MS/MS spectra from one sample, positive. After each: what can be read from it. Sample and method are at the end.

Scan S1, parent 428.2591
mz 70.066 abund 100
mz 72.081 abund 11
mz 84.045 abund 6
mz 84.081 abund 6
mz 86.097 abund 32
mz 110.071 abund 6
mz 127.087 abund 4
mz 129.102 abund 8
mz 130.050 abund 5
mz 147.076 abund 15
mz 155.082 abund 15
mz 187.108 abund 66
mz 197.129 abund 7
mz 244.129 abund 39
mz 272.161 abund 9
Low-mass fragments fit 155.082 C7H11N2O2+, 147.076 C5H11N2O3+, 129.102 C6H13N2O+, 110.071 C5H8N3+, 86.097 C5H12N+, 84.081 C5H10N+, 84.045 C4H6NO+, 72.081 C4H10N+, 70.066 C4H8N+. Often a marker: 86.097 (leucine or isoleucine immonium), 70.066 (proline immonium); isomers are possible. No formula scored well. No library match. RT = 1.9 min

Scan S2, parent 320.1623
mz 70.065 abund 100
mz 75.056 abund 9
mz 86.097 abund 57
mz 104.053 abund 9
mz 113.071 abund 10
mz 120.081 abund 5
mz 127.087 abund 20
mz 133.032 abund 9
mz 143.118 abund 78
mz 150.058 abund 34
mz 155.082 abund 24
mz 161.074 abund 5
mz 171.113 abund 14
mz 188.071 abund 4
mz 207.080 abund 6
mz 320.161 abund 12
Likely formula C16H21N3O4 ([M+H]+, ion C16H22N3O4+). RT = 1.9 min.
Possible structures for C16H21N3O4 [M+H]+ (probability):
- 0.14 Pro-Gly-Phe, O=C(CNC(=O)C1CCCN1)NC(Cc1ccccc1)C(=O)O
- 0.08 Phe-Pro-Gly, NC(Cc1ccccc1)C(=O)N1CCCC1C(=O)NCC(=O)O
- 0.06 Gly-Pro-Phe, NCC(=O)N1CCCC1C(=O)NC(Cc1ccccc1)C(=O)O
- 0.72 something else
Fragment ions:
- 70.065 C4H8N+
- 75.056 C2H7N2O+
- 86.097 C5H12N+
- 113.071 C5H9N2O+
- 120.081 C8H10N+
- 127.087 C6H11N2O+
- 143.118 C7H15N2O+
- 155.082 C7H11N2O2+
- 171.113 C8H15N2O2+
- 188.071 C11H10NO2+
- 207.080 C15H11O+
- 320.161 C16H22N3O4+ (precursor)

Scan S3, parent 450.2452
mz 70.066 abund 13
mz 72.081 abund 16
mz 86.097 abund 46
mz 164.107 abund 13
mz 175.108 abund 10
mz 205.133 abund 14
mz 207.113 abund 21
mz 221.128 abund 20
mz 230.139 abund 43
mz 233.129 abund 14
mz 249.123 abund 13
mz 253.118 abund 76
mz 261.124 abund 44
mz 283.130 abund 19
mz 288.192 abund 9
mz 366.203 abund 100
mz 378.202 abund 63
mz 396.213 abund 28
Probably not a sample metabolite as such: magnesium adduct ion, MgC18H39N4O5Cl+. RT = 1.9 min

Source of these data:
Mass spectrometer: Q Exactive
Study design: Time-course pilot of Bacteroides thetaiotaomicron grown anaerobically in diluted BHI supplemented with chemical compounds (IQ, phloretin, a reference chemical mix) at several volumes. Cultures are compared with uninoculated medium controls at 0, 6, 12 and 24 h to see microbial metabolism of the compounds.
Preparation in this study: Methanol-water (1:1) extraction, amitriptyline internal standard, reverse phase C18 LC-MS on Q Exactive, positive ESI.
Run details: treatment: none (BHI only); extract: methanol-water (1:1); time: 6 h; setting: anaerobic; method: C18 reverse phase, positive ESI, Q Exactive; run type: medium control; medium: diluted BHI
Project: Bacteroides thetaiotaomicron
Keywords: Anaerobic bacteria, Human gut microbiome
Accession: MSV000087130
